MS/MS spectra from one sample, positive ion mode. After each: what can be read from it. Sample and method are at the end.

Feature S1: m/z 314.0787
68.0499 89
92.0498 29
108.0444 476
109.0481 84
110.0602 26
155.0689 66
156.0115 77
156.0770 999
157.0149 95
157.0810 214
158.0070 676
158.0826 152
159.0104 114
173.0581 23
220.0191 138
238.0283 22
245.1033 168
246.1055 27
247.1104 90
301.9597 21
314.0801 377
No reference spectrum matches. No formula scored well. Low-mass fragments fit 156.0770 C6H10N3O2+, 108.0444 C6H6NO+, 68.0499 C4H6N+. Observed at 3.6 min.

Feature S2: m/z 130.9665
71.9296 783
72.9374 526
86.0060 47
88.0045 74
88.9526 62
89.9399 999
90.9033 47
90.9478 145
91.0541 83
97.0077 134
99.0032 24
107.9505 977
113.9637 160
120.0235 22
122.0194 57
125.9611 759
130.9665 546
Likely iron adduct ion: FeC2H5NO2+. Observed at 3.6 min.

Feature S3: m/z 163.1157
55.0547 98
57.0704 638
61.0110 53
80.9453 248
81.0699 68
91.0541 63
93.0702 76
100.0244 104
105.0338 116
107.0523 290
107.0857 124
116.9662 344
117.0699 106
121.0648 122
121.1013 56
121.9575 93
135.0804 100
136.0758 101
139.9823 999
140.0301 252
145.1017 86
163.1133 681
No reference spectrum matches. No formula scored well. Neutral losses: C4H8 to 107.0523. Low-mass fragments fit 57.0704 C4H9+. Observed at 3.6 min.

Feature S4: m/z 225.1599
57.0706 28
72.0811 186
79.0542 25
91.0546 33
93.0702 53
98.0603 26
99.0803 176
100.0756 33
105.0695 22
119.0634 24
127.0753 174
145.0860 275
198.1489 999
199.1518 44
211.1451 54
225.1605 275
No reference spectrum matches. Ranked ion formulas (unconfirmed): C12H21N2O2+ (score 0.70, explains 72%). Assuming C12H21N2O2+: fragments: 211.1451 C11H19N2O2+, 198.1489 C11H20NO2+, 127.0753 C7H11O2+, 99.0803 C6H11O+, 93.0702 C7H9+, 72.0811 C4H10N+. Neutral losses: HCN to 198.1489. Observed at 3.7 min.

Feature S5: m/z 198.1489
57.0704 97 C4H9+ loss of C7H11NO2
72.0811 576 C4H10N+ loss of C7H10O2
74.0967 408 C4H12N+ loss of C7H8O2
74.9378 89
83.0493 68 C5H7O+ loss of C6H13NO
91.0494 65
91.0543 396 C7H7+ loss of C4H13NO2
98.0600 817 C5H8NO+ loss of C6H12O
99.0807 999 C6H11O+ loss of C5H9NO
100.0759 93 C5H10NO+ loss of C6H10O
111.8991 64
115.9644 451
127.0757 510 C7H11O2+ loss of C4H9N
145.0859 937
174.9847 248
198.1489 433 precursor
Likely formula C11H19NO2 ([M+H]+, ion C11H20NO2+). Observed at 3.7 min.
Chance of each structure for C11H19NO2 [M+H]+: 1-pyrrolidin-1-ylheptane-1,6-dione, CC(=O)CCCCC(=O)N1CCCC1: 31%; not listed: 69%

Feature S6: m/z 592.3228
86.0965 209 C5H12N+
104.1071 999 C5H14NO+
146.9818 69 C2H5NaO4P+
184.0739 27
409.2562 140 C21H38NaO6+ loss of C5H14NO4P
533.2504 208 C23H43NaO10P+ loss of C3H9N
534.2487 23
592.3204 24 precursor
Ion formula probably C26H52NNaO10P+. Class: Glycerophospholipids. Observed at 3.7 min.

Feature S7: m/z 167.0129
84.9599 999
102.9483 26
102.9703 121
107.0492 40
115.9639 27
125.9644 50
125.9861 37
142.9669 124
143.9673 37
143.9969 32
Likely inorganic or metal-containing ion. Observed at 3.7 min.

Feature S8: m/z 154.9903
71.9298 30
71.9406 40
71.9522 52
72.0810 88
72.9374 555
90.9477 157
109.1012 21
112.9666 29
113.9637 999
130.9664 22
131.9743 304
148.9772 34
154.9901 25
Likely inorganic or metal-containing ion. Observed at 3.7 min.

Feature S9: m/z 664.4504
59.0495 172 C3H7O+
70.0655 110
72.0813 54
84.0810 73
86.0965 285
87.0442 85 C4H7O2+
89.0599 999 C4H9O2+
103.0756 160 C5H11O2+
129.1020 89
133.0859 529 C6H13O3+
147.1015 96 C7H15O3+
177.1119 60 C8H17O4+
184.0727 53
279.7301 47
498.5066 47
637.1372 58
Ion formula probably C30H66NO14+. Class: Organooxygen compounds. This scan alone may not settle the call. Observed at 3.8 min.

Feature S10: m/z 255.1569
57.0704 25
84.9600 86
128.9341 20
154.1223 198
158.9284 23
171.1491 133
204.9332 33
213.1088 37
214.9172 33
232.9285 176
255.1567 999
Likely inorganic or metal-containing ion. This scan alone may not settle the call. Observed at 3.8 min.

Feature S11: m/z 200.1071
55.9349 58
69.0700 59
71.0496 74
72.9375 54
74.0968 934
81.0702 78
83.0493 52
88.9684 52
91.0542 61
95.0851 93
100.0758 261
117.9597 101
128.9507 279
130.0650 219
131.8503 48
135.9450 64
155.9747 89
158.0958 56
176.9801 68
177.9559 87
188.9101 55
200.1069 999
Ion formula C13H14NO+; adduct and structure open. This scan alone may not settle the call. Observed at 3.8 min.

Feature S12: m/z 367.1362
57.0341 63 C3H5O+
59.0496 999 C3H7O+
108.9417 31
117.0909 212 C6H13O2+
367.1364 290 precursor
Ion formula probably C16H24NaO8+. Observed at 3.8 min.

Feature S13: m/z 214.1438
53.0392 44 C4H5+ loss of C7H15NO3
54.0360 34
69.0701 86 C5H9+ loss of C6H11NO3
72.0541 31
84.9600 390
86.0965 80 C5H12N+ loss of C6H8O3
88.0761 55 C4H10NO+ loss of C7H10O2
109.0218 35
126.1278 457 C8H16N+ loss of C3H4O3
129.0916 90 C7H13O2+ loss of C4H7NO
141.0005 65
149.9416 43
150.1279 70 C10H16N+ loss of CH2O2 + H2O
156.1021 41 C8H14NO2+ loss of C3H6O
158.0279 44
158.9276 311
168.1384 999 C10H18NO+ loss of CH2O2
172.1335 430 C9H18NO2+ loss of C2H2O
176.9383 157
204.9340 151
214.1440 723 precursor
Likely formula C11H19NO3 ([M+H]+, ion C11H20NO3+). Class: Carboxylic acids and derivatives. Observed at 3.9 min.
Chance of each structure for C11H19NO3 [M+H]+: 4-methyl-2-[[(Z)-4-oxopent-2-en-2-yl]amino]pentanoic acid, CC(=O)C=C(C)NC(CC(C)C)C(=O)O: 18%; CCC(C)C(NC(C)=CC(C)=O)C(=O)O (in silico): 3%; not listed: 79%

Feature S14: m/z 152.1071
55.0183 41 C3H3O+ loss of C6H11N
56.0499 62 C3H6N+ loss of C6H8O
67.0547 66 C5H7+ loss of C4H7NO
70.9422 224
70.9583 290
79.0543 52 C6H7+ loss of C3H7NO
81.0333 42 C5H5O+ loss of C4H9N
88.0041 45
88.9525 50
88.9687 54
93.0698 54 C7H9+ loss of C2H5NO
95.0492 143 C6H7O+ loss of C3H7N
95.0859 43 C7H11+ loss of C2H3NO
96.0809 32 C6H10N+ loss of C3H4O
97.0649 566 C6H9O+ loss of C3H5N
105.0697 64 C8H9+ loss of CH5NO
107.0494 57 C7H7O+ loss of C2H7N
107.0857 163 C8H11+ loss of CH3NO
109.1013 74 C8H13+ loss of HNCO
110.0594 29 C6H8NO+ loss of C3H6
111.0802 218 C7H11O+ loss of C2H3N
111.9685 421
111.9843 138
124.1122 146 C8H14N+ loss of CO
129.0206 37
129.9788 62
135.0800 56 C9H11O+ loss of NH3
152.1067 999 precursor
Ion formula probably C9H14NO+. Another ion of the same compound would help confirm this. Observed at 3.9 min.

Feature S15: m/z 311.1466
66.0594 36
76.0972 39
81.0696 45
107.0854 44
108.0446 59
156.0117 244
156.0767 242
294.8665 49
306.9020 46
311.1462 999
The ion at 156.0767 would be the monomer if this is a proton-bound dimer. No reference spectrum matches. No formula scored well. Low-mass fragments fit 156.0767 C6H10N3O2+, 108.0446 C6H6NO+, 107.0854 C8H11+, 81.0696 C6H9+. Observed at 3.9 min.

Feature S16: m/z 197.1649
61.0193 43
71.0859 75 C5H11+ loss of C6H10N2O
72.0811 999 C4H10N+ loss of C7H11NO
74.0829 53
91.0544 103 C7H7+ loss of C4H14N2O
113.9637 58
115.9642 404
133.9748 89
141.1317 55
155.9743 68
Ion formula probably C11H21N2O+. Observed at 3.9 min.

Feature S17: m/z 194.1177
58.0656 174 C3H8N+ loss of C8H8O2
71.9521 27
81.0335 33 C5H5O+ loss of C6H11NO
107.0492 40 C7H7O+ loss of C4H9NO
130.9662 28
135.0441 659 C8H7O2+ loss of C3H9N
136.0477 14
137.0965 16
148.9771 32
194.1176 999 precursor
Tentatively (4-carboxyphenyl)methyl-trimethylazanium, C[N+](C)(C)Cc1ccc(C(=O)O)cc1 (C11H16NO2, [M]+). Observed at 4.0 min.
Chance of each structure for C11H16NO2 [M]+: (4-carboxyphenyl)methyl-trimethylazanium, C[N+](C)(C)Cc1ccc(C(=O)O)cc1: 56%; (3-carboxyphenyl)methyl-trimethylazanium, C[N+](C)(C)Cc1cccc(C(=O)O)c1: 6%; not listed: 38%

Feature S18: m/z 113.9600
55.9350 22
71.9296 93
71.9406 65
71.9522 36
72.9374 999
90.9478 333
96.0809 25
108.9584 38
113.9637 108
Likely inorganic or metal-containing ion. Observed at 4.0 min.

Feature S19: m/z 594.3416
60.0812 60 C3H10N+
70.0654 73 C4H8N+
86.0966 229 C5H12N+
104.1071 855 C5H14NO+
124.9995 70 C2H6O4P+
184.0734 999 C5H15NO4P+
Ion formula probably C28H53NO10P+. This scan alone may not settle the call. Observed at 4.0 min.

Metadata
Sample origin: Mus musculus
Acquired on: Q Exactive
Preparation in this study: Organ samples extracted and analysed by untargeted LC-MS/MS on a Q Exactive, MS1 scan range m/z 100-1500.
Sex: female
Material: heart
Title: ABX 3D Mouse Plates 22-28
